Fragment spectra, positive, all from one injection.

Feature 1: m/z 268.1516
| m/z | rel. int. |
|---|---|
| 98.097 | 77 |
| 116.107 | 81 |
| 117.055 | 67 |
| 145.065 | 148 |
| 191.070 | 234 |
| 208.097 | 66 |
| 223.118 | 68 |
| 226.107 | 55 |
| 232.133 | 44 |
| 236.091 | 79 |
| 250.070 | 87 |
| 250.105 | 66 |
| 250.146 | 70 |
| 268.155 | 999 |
Fragments with one fitting formula: 117.055 C5H9O3+, 98.097 C6H12N+. No confident formula. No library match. RT = 2.6 min

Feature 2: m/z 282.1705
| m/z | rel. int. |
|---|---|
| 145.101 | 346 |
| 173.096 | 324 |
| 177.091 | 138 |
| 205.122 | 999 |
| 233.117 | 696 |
[M+NH4]+ of C15H20O4; best candidate, uncertain: COC(=O)C(C)Cc1ccc(C(C)C(=O)OC)cc1. (p = 0.52). RT = 5.4 min.
Peak assignments: m/z 145.101 C11H13+ (loss of C4H11NO4); m/z 173.096 C12H13O+ (loss of C3H11NO3); m/z 177.091 C11H13O2+ (loss of C4H11NO2); m/z 205.122 C13H17O2+ (loss of C2H7NO2); m/z 233.117 C14H17O3+ (loss of CH7NO)
Possible structures for C15H20O4 [M+NH4]+ (probability): COC(=O)C(C)Cc1ccc(C(C)C(=O)OC)cc1 (0.52); not listed (0.48)

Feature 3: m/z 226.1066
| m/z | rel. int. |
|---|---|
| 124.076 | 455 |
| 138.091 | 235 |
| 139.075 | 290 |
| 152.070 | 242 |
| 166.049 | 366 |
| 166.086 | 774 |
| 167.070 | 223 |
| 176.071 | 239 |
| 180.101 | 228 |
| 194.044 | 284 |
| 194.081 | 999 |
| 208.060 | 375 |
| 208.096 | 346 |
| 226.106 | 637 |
Neutral losses: H2O to 208.096, CH4O to 194.081, CH2O2 to 180.101, C2H4O2 to 166.086. Ranked ion formulas (unconfirmed): C11H16NO4+, score 0.87. The first would be C11H15NO4 as [M+H]+. Assuming C11H16NO4+: peaks explained: 194.081 C10H12NO3+, 176.071 C10H10NO2+, 167.070 C9H11O3+, 166.086 C9H12NO2+, 139.075 C8H11O2+, 138.091 C8H12NO+, 124.076 C7H10NO+. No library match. RT = 3.1 min

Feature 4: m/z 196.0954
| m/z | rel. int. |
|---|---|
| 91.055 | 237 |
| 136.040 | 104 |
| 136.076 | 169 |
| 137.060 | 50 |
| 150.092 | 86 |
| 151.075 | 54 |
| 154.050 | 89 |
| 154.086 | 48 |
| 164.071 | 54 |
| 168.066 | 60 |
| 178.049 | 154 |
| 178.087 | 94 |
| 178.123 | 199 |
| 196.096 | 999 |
Tentative composition C10H14NO3+. The call may need more than this one scan. (p = 0.65). RT = 2.8 min.
Peak assignments: m/z 91.055 C7H7+ (loss of C3H7NO3); m/z 136.040 C7H6NO2+ (loss of C3H8O); m/z 136.076 C8H10NO+ (loss of C2H4O2); m/z 137.060 C8H9O2+ (loss of C2H5NO); m/z 150.092 C9H12NO+ (loss of CH2O2); m/z 151.075 C9H11O2+ (loss of CH3NO); m/z 154.050 C7H8NO3+ (loss of C3H6); m/z 154.086 C8H12NO2+ (loss of C2H2O); m/z 164.071 C9H10NO2+ (loss of CH4O); m/z 168.066 C8H10NO3+ (loss of C2H4); m/z 178.087 C10H12NO2+ (loss of H2O); m/z 196.096 precursor

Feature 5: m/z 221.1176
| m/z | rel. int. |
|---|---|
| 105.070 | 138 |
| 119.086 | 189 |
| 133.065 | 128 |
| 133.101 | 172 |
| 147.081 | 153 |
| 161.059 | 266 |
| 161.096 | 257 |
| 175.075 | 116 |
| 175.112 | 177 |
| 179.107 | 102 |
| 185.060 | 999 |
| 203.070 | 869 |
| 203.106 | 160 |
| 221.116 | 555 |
Neutral losses: C2H6O to 175.075, C2H4O2 to 161.096. Fragments with one fitting formula: 133.101 C10H13+, 119.086 C9H11+, 105.070 C8H9+. No confident formula. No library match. RT = 3.8 min

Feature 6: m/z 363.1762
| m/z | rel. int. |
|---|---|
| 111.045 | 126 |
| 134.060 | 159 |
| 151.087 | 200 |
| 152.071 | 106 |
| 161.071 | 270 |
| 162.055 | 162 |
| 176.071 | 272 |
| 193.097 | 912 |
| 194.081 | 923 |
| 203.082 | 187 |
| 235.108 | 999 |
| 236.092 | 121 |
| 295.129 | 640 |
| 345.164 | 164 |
Ion C15H27N2O8+, likely [M+H]+ of C15H26N2O8; structure open. (p = 0.85). RT = 1.5 min.
Peak assignments: m/z 111.045 C6H7O2+; m/z 134.060 C8H8NO+; m/z 151.087 C8H11N2O+; m/z 152.071 C8H10NO2+; m/z 161.071 C9H9N2O+; m/z 162.055 C9H8NO2+; m/z 176.071 C10H10NO2+ (loss of C5H17NO6); m/z 193.097 C10H13N2O2+ (loss of C5H14O6); m/z 194.081 C10H12NO3+ (loss of C5H15NO5); m/z 235.108 C12H15N2O3+ (loss of C3H12O5); m/z 236.092 C12H14NO4+ (loss of C3H13NO4); m/z 295.129 C14H19N2O5+ (loss of CH8O3)
Possible structures for C15H26N2O8 [M+H]+ (probability): COC(=O)C1(OC)CC(O)C(NC(C)=O)C(C(NC(C)=O)C(C)O)O1 (in silico) (0.13); not listed (0.87)

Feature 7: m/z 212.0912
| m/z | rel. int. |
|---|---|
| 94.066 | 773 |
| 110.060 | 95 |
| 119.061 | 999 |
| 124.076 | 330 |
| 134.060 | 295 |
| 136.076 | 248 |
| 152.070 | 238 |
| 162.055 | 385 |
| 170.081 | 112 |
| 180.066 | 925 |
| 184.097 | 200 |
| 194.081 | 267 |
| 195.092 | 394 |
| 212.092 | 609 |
The ion is C10H14NO4+. (p = 1.00). RT = 2.9 min.
Peak assignments: m/z 94.066 C6H8N+ (loss of C4H6O4); m/z 110.060 C6H8NO+ (loss of C4H6O3); m/z 124.076 C7H10NO+ (loss of C3H4O3); m/z 134.060 C8H8NO+ (loss of C2H6O3); m/z 136.076 C8H10NO+ (loss of C2H4O3); m/z 152.070 C8H10NO2+ (loss of C2H4O2); m/z 162.055 C9H8NO2+ (loss of CH6O2); m/z 170.081 C8H12NO3+ (loss of C2H2O); m/z 180.066 C9H10NO3+ (loss of CH4O); m/z 184.097 C9H14NO3+ (loss of CO); m/z 194.081 C10H12NO3+ (loss of H2O); m/z 212.092 precursor

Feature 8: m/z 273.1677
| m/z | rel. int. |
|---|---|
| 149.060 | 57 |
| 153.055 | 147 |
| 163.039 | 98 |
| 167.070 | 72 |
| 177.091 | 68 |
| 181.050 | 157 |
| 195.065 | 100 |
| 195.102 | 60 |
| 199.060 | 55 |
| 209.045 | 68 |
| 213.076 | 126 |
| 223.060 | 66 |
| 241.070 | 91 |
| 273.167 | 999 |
The ion is C12H26NaO5+. Another ion of the same compound would help confirm this. RT = 3.4 min

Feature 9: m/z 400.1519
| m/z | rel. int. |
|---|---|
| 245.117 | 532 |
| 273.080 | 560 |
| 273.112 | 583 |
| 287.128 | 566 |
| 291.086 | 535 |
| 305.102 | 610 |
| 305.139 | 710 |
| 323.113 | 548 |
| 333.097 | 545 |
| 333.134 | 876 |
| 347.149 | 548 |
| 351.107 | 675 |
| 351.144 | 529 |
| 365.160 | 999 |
Reads as metal adduct ion. (p = 0.61). RT = 4.1 min

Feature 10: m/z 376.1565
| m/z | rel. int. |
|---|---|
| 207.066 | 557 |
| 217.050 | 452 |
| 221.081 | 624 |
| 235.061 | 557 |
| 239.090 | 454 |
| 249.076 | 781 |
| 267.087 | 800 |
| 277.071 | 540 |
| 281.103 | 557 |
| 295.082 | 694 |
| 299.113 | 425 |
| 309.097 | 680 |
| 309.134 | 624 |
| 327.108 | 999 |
Ranked ion formulas (unconfirmed): C14H27NNaO9+, score 0.09. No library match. RT = 4.1 min

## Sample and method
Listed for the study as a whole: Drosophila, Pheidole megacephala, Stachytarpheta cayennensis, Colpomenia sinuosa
Acquired on: Q Exactive
Method: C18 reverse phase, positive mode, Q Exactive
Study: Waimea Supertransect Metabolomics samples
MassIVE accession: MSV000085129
